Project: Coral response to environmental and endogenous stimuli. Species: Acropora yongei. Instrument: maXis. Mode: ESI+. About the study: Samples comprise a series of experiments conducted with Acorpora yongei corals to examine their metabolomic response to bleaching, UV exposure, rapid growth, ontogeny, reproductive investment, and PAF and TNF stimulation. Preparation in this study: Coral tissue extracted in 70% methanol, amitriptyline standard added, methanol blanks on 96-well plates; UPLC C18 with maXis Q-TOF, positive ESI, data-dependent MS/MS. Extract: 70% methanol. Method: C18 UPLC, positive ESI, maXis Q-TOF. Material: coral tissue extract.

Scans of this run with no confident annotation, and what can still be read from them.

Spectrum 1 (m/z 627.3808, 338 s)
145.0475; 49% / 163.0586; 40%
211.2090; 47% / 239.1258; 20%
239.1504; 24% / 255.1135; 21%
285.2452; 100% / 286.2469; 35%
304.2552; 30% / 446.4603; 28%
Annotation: Tentative composition C32H56N2O8P+. This ion alone may not settle the call.
Annotated peaks: 163.0586: C6H11O5+

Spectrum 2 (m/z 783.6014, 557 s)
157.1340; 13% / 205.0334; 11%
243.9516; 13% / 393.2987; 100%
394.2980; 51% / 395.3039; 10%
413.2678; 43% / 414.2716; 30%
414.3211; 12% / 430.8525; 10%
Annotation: Tentative composition C44H84N2O7P+. This ion alone may not settle the call.
Annotated peaks: 157.1340: C8H17N2O+

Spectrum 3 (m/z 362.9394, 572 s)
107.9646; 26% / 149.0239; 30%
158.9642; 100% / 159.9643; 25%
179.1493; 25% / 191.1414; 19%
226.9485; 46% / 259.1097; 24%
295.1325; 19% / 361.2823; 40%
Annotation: Likely inorganic or metal-containing ion. This scan alone may not settle the call.

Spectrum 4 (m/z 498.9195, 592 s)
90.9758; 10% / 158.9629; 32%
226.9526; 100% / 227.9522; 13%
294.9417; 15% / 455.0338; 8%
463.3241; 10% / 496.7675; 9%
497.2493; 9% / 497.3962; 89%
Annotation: Likely inorganic or metal-containing ion. This scan alone may not settle the call.

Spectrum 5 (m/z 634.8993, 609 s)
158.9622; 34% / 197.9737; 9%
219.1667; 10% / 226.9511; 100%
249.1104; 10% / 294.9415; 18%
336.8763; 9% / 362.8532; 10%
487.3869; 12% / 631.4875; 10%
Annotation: Likely inorganic or metal-containing ion. This scan alone may not settle the call.

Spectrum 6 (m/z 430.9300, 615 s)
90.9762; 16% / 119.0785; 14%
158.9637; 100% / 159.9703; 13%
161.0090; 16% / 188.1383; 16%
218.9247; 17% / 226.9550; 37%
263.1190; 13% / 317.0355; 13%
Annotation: Likely inorganic or metal-containing ion. This scan alone may not settle the call.

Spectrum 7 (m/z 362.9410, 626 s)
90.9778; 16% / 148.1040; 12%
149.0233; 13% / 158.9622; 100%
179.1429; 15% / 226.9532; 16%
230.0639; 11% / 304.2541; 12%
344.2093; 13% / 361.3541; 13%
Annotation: Likely inorganic or metal-containing ion. This scan alone may not settle the call.

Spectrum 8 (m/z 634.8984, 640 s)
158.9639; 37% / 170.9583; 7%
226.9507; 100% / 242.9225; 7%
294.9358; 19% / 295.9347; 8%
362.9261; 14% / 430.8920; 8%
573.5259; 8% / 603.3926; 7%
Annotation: Likely inorganic or metal-containing ion. This scan alone may not settle the call.

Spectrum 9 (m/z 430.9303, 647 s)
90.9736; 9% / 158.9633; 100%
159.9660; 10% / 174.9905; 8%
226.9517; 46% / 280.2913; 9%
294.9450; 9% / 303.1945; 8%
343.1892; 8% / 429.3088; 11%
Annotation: Likely inorganic or metal-containing ion. This scan alone may not settle the call.

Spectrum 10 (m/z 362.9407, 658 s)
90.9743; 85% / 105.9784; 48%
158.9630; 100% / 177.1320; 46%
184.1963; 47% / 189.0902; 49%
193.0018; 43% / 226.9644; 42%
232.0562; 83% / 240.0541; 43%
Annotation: Likely inorganic or metal-containing ion. This scan alone may not settle the call.

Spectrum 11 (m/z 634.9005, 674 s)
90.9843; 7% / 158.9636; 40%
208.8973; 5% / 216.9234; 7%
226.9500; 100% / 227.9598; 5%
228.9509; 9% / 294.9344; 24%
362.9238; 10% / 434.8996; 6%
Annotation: Likely inorganic or metal-containing ion. This scan alone may not settle the call.

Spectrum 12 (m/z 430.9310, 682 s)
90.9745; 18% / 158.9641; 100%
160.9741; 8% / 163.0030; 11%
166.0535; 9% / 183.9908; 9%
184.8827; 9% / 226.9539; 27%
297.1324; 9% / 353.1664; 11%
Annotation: Likely inorganic or metal-containing ion. This scan alone may not settle the call.

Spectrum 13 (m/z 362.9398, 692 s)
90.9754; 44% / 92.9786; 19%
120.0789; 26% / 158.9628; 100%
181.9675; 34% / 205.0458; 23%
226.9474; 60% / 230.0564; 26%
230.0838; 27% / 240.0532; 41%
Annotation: Likely inorganic or metal-containing ion. This scan alone may not settle the call.

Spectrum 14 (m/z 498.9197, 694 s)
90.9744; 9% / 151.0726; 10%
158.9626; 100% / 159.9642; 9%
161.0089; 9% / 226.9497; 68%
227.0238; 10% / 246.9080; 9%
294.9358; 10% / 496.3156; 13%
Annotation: Likely inorganic or metal-containing ion. This scan alone may not settle the call.

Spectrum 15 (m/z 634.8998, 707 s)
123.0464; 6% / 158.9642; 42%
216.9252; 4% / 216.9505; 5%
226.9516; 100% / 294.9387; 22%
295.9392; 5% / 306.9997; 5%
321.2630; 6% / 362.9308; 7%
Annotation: Likely inorganic or metal-containing ion. This scan alone may not settle the call.

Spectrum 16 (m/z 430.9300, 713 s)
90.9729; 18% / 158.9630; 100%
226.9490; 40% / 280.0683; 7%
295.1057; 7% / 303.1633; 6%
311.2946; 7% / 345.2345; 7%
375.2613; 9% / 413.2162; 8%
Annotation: Likely inorganic or metal-containing ion. This scan alone may not settle the call.

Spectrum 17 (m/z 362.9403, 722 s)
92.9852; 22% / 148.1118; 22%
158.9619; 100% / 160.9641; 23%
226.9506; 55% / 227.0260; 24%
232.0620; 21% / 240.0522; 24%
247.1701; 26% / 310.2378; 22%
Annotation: Likely inorganic or metal-containing ion. This scan alone may not settle the call.

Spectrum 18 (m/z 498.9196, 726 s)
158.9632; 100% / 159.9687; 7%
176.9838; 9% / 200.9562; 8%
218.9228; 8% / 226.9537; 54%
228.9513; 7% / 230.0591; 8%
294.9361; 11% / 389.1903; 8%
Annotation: Likely inorganic or metal-containing ion. This scan alone may not settle the call.

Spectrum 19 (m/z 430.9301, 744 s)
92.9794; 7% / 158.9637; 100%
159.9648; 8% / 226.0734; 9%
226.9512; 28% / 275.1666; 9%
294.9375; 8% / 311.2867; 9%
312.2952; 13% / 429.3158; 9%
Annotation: Likely inorganic or metal-containing ion. This scan alone may not settle the call.

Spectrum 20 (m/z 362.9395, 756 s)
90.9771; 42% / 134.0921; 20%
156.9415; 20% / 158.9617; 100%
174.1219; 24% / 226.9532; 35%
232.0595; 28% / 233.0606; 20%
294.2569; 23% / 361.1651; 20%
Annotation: Likely inorganic or metal-containing ion. This scan alone may not settle the call.

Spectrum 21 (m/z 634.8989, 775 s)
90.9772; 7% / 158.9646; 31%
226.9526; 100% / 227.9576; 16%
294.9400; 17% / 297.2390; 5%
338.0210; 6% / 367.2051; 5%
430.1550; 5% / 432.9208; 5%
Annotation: Likely inorganic or metal-containing ion.

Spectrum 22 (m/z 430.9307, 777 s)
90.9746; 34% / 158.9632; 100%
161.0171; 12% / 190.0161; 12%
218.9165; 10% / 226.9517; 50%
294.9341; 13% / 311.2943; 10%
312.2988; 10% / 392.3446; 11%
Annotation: Likely inorganic or metal-containing ion. This scan alone may not settle the call.

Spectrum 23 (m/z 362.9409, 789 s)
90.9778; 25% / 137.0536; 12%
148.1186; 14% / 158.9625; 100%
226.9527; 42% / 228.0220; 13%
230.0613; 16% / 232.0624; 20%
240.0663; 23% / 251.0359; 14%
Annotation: Likely inorganic or metal-containing ion. This scan alone may not settle the call.

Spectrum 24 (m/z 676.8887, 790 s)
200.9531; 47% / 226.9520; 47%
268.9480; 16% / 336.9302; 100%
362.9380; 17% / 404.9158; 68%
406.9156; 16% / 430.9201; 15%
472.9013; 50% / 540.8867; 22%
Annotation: Likely inorganic or metal-containing ion. This scan alone may not settle the call.
